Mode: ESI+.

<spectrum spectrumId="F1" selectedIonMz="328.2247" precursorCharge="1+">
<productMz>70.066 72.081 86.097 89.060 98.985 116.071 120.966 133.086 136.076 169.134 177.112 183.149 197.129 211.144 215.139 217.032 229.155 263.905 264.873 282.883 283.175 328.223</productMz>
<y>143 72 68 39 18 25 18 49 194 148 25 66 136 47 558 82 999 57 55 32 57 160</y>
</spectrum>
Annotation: Tentatively CCC(C)C(NC(=O)C1CCCN1C(=O)C(N)C(C)C)C(=O)O or a related isomer (C16H29N3O4, [M+H]+). (p = 0.52). RT = 6.8 min.
Peak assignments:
- 70.066 = C4H8N+
- 72.081 = C4H10N+
- 86.097 = C5H12N+
- 136.076 = C8H10NO+
- 169.134 = C9H17N2O+
- 183.149 = C10H19N2O+
- 197.129 = C10H17N2O2+
- 211.144 = C11H19N2O2+
- 215.139 = C10H19N2O3+
- 229.155 = C11H21N2O3+ (C5H9NO lost)
- 328.223 = C16H30N3O4+ (precursor)
Ranked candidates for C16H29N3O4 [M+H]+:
- Ile-Pro-Val, CCC(C)C(N)C(=O)N1CCCC1C(=O)NC(C(=O)O)C(C)C: 0.28
- Leu-Pro-Val, CC(C)CC(N)C(=O)N1CCCC1C(=O)NC(C(=O)O)C(C)C: 0.14
- Diprotin B, CC(C)CC(NC(=O)C1CCCN1C(=O)C(N)C(C)C)C(=O)O: 0.08
- CCC(C)C(NC(=O)C1CCCN1C(=O)C(N)C(C)C)C(=O)O: 0.06
- other: 0.44

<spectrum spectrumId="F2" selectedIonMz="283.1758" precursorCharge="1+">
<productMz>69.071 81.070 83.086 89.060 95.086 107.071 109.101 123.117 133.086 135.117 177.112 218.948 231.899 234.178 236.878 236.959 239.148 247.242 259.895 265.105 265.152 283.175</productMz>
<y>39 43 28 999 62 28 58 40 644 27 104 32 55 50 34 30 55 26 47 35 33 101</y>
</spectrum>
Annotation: [M+H]+ of C12H26O7, probably Hexaethylene glycol, OCCOCCOCCOCCOCCOCCO. Class: Organooxygen compounds. (p = 0.84). RT = 6.7 min.
Peak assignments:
- 81.070 = C6H9+
- 89.060 = C4H9O2+ (*CCOCCO)
- 95.086 = C7H11+
- 109.101 = C8H13+
- 123.117 = C9H15+
- 133.086 = C6H13O3+ (*CCOCCOCCO)
- 177.112 = C8H17O4+ (*CCOCCOCCOCCO)
- 239.148 = C10H23O6+ (C2H4O lost)
- 283.175 = C12H27O7+ (precursor)
Ranked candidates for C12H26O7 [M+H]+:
- Hexaethylene glycol, OCCOCCOCCOCCOCCOCCO: 0.84
- other: 0.16

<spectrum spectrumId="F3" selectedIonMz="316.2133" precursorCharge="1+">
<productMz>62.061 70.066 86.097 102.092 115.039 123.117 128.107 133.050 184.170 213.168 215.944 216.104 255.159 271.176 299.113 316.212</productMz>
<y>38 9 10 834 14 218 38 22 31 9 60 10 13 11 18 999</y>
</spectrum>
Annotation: Ion C16H30NO5+, likely [M+H]+ of C16H29NO5; structure open. Class: Fatty Acyls. (p = 0.89). RT = 7.3 min.
Peak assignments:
- 62.061 = C2H8NO+
- 102.092 = C5H12NO+
- 123.117 = C9H15+
- 128.107 = C7H14NO+
- 316.212 = C16H30NO5+ (precursor)
Ranked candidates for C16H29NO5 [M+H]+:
- COC(=O)CCC(=O)OCCN1C(C)(C)CC(O)CC1(C)C: 0.11
- CC1(C)CC(OC(=O)CCCC(=O)O)CC(C)(C)N1CCO (in silico): 0.03
- COC(=O)CCC(=O)OC1CC(C)(C)N(CCO)C(C)(C)C1 (in silico): 0.03
- other: 0.83

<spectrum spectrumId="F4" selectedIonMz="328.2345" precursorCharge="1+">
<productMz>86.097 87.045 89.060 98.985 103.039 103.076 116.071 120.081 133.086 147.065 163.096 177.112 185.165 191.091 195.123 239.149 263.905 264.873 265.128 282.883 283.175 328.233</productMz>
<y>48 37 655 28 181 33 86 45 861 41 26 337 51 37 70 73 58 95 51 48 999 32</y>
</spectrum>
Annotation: [M+NH4]+ of C14H30O7; best candidate, uncertain: CCOCCOCCOCCOCCOCCOCCO. Class: Organooxygen compounds. (p = 0.60). RT = 6.5 min.
Peak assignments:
- 89.060 = C4H9O2+
- 103.039 = C4H7O3+
- 133.086 = C6H13O3+
- 147.065 = C6H11O4+
- 177.112 = C8H17O4+
- 195.123 = C8H19O5+
- 239.149 = C10H23O6+ (C4H11NO lost)
- 283.175 = C12H27O7+ (C2H7N lost)
- 328.233 = C14H34NO7+ (precursor)
Ranked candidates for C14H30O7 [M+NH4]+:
- CCOCCOCCOCCOCCOCCOCCO: 0.60
- other: 0.40

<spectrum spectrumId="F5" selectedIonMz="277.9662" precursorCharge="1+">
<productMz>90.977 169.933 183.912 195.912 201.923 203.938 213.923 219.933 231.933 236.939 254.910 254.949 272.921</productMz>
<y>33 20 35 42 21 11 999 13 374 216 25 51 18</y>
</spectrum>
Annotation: Likely inorganic or metal-containing ion. (p = 0.80). RT = 7.0 min

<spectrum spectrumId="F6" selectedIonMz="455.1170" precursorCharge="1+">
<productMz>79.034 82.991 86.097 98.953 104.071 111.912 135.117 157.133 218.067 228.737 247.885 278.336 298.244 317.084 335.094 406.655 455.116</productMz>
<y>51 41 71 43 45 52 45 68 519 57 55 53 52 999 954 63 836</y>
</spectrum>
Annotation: Ion C18H24NaO12+, likely [M+Na]+ of C18H24O12; structure open. A better scan would help confirm this. (p = 0.92). RT = 6.6 min.
Peak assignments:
- 135.117 = C10H15+
- 317.084 = C11H18NaO9+
- 335.094 = C11H20NaO10+
- 455.116 = C18H24NaO12+ (precursor)
Ranked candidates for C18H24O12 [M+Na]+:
- O=C(OC1OC(COC2OCC(O)C(O)C2O)C(O)C(O)C1O)c1ccccc1O (in silico): 0.12
- O=C(O)c1ccccc1OC1OC(COC2OCC(O)C(O)C2O)C(O)C(O)C1O (in silico): 0.05
- other: 0.83

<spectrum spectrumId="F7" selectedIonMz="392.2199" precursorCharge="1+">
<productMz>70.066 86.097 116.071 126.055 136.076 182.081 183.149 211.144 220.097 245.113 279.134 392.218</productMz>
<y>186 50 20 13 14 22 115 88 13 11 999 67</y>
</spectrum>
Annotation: Tentatively Ile-Pro-Tyr, CCC(C)C(N)C(=O)N1CCCC1C(=O)NC(Cc1ccc(O)cc1)C(=O)O or a related isomer (C20H29N3O5, [M+H]+). (p = 0.52). RT = 6.9 min.
Peak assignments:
- 70.066 = C4H8N+
- 86.097 = C5H12N+
- 183.149 = C10H19N2O+
- 211.144 = C11H19N2O2+
- 279.134 = C14H19N2O4+
- 392.218 = C20H30N3O5+ (precursor)
Ranked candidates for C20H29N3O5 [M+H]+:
- Ile-Pro-Tyr, CCC(C)C(N)C(=O)N1CCCC1C(=O)NC(Cc1ccc(O)cc1)C(=O)O: 0.10
- Leu-Pro-Tyr, CC(C)CC(N)C(=O)N1CCCC1C(=O)NC(Cc1ccc(O)cc1)C(=O)O: 0.04
- other: 0.86

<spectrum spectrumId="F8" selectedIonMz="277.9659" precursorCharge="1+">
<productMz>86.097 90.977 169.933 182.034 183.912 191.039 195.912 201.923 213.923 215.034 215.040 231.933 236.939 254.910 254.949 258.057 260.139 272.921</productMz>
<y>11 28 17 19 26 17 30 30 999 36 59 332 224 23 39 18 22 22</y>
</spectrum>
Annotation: Likely inorganic or metal-containing ion. (p = 0.80). RT = 6.7 min

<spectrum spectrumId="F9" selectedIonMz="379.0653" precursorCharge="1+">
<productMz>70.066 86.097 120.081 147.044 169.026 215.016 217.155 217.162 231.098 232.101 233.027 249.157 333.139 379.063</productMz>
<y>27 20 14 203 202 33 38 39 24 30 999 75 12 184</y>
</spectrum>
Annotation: [M+Na]+ of C15H16O10; best candidate, uncertain: Coumaroyl + C6H9O8, O=C(C=Cc1ccc(O)cc1)OC(C(=O)O)C(O)C(O)C(O)C(=O)O. (p = 0.64). RT = 6.5 min.
Peak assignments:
- 147.044 = C9H7O2+
- 169.026 = C9H6NaO2+
- 233.027 = C6H10NaO8+
- 379.063 = C15H16NaO10+ (precursor)
Ranked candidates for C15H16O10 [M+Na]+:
- Coumaroyl + C6H9O8, O=C(C=Cc1ccc(O)cc1)OC(C(=O)O)C(O)C(O)C(O)C(=O)O: 0.64
- other: 0.36

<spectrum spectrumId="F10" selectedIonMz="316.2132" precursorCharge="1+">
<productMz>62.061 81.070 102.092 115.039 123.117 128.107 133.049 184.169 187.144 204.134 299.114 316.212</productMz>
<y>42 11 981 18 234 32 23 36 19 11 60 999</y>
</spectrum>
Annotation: Ion C16H30NO5+, likely [M+H]+ of C16H29NO5; structure open. Class: Fatty Acyls. (p = 0.90). RT = 7.0 min.
Peak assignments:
- 62.061 = C2H8NO+
- 102.092 = C5H12NO+
- 123.117 = C9H15+
- 316.212 = C16H30NO5+ (precursor)
Ranked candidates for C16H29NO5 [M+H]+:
- COC(=O)CCC(=O)OCCN1C(C)(C)CC(O)CC1(C)C: 0.11
- CC1(C)CC(OC(=O)CCCC(=O)O)CC(C)(C)N1CCO (in silico): 0.03
- COC(=O)CCC(=O)OC1CC(C)(C)N(CCO)C(C)(C)C1 (in silico): 0.03
- other: 0.83

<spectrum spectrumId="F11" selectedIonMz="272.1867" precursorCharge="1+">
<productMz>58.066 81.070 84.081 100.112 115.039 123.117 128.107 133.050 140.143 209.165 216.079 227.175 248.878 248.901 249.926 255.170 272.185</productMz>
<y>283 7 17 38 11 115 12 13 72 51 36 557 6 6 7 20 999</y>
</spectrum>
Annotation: Mass differences fit C5H8O4 to 140.143. Small ions: 140.143 C9H18N+, 123.117 C9H15+, 100.112 C6H14N+, 58.066 C3H8N+. RT = 6.8 min

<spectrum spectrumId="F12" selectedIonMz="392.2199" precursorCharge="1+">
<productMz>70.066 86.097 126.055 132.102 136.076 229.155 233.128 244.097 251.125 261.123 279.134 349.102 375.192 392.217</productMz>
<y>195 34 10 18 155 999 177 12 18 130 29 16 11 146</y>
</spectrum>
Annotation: Tentatively Tyr-Pro-Ile, CCC(C)C(NC(=O)C1CCCN1C(=O)C(N)Cc1ccc(O)cc1)C(=O)O or a related isomer (C20H29N3O5, [M+H]+). (p = 0.52). RT = 7.3 min.
Peak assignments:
- 70.066 = C4H8N+
- 136.076 = C8H10NO+
- 229.155 = C11H21N2O3+
- 233.128 = C13H17N2O2+
- 261.123 = C14H17N2O3+
- 392.217 = C20H30N3O5+ (precursor)
Ranked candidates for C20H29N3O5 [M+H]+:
- Tyr-Pro-Ile, CCC(C)C(NC(=O)C1CCCN1C(=O)C(N)Cc1ccc(O)cc1)C(=O)O: 0.18
- Tyr-Pro-Leu, CC(C)CC(NC(=O)C1CCCN1C(=O)C(N)Cc1ccc(O)cc1)C(=O)O: 0.18
- other: 0.64

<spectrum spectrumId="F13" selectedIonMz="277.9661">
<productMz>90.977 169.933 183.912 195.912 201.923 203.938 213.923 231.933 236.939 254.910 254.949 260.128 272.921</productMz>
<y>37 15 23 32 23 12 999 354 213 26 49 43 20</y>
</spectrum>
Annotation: Likely inorganic or metal-containing ion. (p = 0.80). RT = 7.2 min

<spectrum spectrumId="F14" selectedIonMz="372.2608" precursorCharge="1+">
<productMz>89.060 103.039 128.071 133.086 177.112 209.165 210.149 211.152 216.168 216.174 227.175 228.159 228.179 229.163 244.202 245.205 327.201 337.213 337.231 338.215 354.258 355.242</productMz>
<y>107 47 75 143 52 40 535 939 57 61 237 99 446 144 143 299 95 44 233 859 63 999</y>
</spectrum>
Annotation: Ion formula probably C16H38NO8+. A better scan would help confirm this. RT = 7.1 min

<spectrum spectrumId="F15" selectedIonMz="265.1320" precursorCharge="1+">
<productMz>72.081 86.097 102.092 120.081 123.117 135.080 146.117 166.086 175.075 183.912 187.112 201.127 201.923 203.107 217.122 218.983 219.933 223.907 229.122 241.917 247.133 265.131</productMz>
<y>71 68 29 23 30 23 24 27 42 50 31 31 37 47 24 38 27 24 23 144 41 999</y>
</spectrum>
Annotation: Small ions: 123.117 C9H15+, 120.081 C8H10N+, 102.092 C5H12NO+, 86.097 C5H12N+, 72.081 C4H10N+. Possible markers: 120.081 (phenylalanine immonium), 86.097 (leucine or isoleucine immonium). RT = 6.4 min

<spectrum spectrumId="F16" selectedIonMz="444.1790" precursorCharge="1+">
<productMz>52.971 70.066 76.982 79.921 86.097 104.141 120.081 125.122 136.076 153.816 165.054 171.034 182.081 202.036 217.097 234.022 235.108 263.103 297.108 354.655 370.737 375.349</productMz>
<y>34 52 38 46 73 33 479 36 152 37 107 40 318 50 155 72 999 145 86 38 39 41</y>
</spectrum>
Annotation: [M+H]+ of C22H25N3O7; probably Asp-Phe-Tyr, NC(CC(=O)O)C(=O)NC(Cc1ccccc1)C(=O)NC(Cc1ccc(O)cc1)C(=O)O or a near isomer. (p = 0.71). RT = 7.3 min.
Peak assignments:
- 70.066 = C4H8N+
- 86.097 = C5H12N+
- 120.081 = C8H10N+
- 136.076 = C8H10NO+
- 165.054 = C9H9O3+
- 182.081 = C9H12NO3+
- 217.097 = C12H13N2O2+
- 235.108 = C12H15N2O3+
- 263.103 = C13H15N2O4+
- 297.108 = C13H17N2O6+
Ranked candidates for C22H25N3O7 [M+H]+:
- Asp-Phe-Tyr, NC(CC(=O)O)C(=O)NC(Cc1ccccc1)C(=O)NC(Cc1ccc(O)cc1)C(=O)O: 0.71
- Phe-Asp-Tyr, NC(Cc1ccccc1)C(=O)NC(CC(=O)O)C(=O)NC(Cc1ccc(O)cc1)C(=O)O: 0.03
- other: 0.26

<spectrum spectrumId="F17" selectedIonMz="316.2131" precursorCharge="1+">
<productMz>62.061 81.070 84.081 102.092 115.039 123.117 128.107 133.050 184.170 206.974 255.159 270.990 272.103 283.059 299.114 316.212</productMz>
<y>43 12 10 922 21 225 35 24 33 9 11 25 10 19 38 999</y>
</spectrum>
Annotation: Ion C16H30NO5+, likely [M+H]+ of C16H29NO5; structure open. Class: Fatty Acyls. (p = 0.90). RT = 7.1 min.
Peak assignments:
- 62.061 = C2H8NO+
- 102.092 = C5H12NO+
- 123.117 = C9H15+
- 316.212 = C16H30NO5+ (precursor)
Ranked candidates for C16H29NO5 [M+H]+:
- COC(=O)CCC(=O)OCCN1C(C)(C)CC(O)CC1(C)C: 0.11
- CC1(C)CC(OC(=O)CCCC(=O)O)CC(C)(C)N1CCO (in silico): 0.03
- COC(=O)CCC(=O)OC1CC(C)(C)N(CCO)C(C)(C)C1 (in silico): 0.03
- other: 0.83

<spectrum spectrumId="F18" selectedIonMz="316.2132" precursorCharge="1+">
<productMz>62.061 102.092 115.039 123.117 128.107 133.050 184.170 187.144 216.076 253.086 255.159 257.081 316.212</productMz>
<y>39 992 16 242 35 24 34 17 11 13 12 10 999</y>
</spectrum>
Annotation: Ion C16H30NO5+, likely [M+H]+ of C16H29NO5; structure open. Class: Fatty Acyls. (p = 0.90). RT = 6.9 min.
Peak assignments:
- 102.092 = C5H12NO+
- 123.117 = C9H15+
- 316.212 = C16H30NO5+ (precursor)
Ranked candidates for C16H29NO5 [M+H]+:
- COC(=O)CCC(=O)OCCN1C(C)(C)CC(O)CC1(C)C: 0.11
- CC1(C)CC(OC(=O)CCCC(=O)O)CC(C)(C)N1CCO (in silico): 0.03
- COC(=O)CCC(=O)OC1CC(C)(C)N(CCO)C(C)(C)C1 (in silico): 0.03
- other: 0.83

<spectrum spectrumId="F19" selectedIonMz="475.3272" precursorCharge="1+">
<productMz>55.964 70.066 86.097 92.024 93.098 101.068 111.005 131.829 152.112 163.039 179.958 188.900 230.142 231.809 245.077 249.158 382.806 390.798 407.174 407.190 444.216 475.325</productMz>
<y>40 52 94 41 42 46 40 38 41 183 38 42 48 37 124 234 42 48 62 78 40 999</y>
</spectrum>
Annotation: Small ions: 86.097 C5H12N+, 70.066 C4H8N+. Possible markers: 86.097 (leucine or isoleucine immonium), 70.066 (proline immonium). RT = 6.9 min

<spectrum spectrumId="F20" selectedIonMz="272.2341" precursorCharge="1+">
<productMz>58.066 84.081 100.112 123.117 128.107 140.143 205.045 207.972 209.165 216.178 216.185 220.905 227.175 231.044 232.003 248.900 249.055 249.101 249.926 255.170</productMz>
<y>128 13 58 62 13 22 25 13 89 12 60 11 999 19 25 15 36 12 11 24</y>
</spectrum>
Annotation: Ion formula probably C14H30N3O2+. (p = 0.74). RT = 6.9 min.
Peak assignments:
- 58.066 = C3H8N+
- 100.112 = C6H14N+
- 123.117 = C9H15+
- 209.165 = C12H21N2O+ (C2H9NO lost)
- 227.175 = C12H23N2O2+ (C2H7N lost)

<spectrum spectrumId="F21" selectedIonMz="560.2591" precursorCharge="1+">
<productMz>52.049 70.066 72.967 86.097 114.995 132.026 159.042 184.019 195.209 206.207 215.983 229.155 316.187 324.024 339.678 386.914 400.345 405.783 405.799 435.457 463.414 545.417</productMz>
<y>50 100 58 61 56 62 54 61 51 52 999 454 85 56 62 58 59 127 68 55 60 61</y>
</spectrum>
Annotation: Small ions: 86.097 C5H12N+, 70.066 C4H8N+. RT = 6.8 min

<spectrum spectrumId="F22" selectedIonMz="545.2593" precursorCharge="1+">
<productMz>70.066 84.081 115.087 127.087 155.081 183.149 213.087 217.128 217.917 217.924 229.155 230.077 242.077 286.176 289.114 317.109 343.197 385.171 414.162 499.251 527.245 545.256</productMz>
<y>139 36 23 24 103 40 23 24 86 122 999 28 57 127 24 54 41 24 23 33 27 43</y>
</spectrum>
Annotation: Small ions: 70.066 C4H8N+. Ranked ion formulas (unconfirmed): C28H35F2N4O5+ (score 0.14, explains 88%). RT = 6.5 min

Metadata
Organism or sample type: Euploea core
Mass spectrometer: Q Exactive
Study design: Untargeted metabolomics of a gut segment (midgut, MG1) from the butterfly Euploea core.
Title: Euploeacore ECMG1gutsegment untargeted mzxml
Tags: euploea core
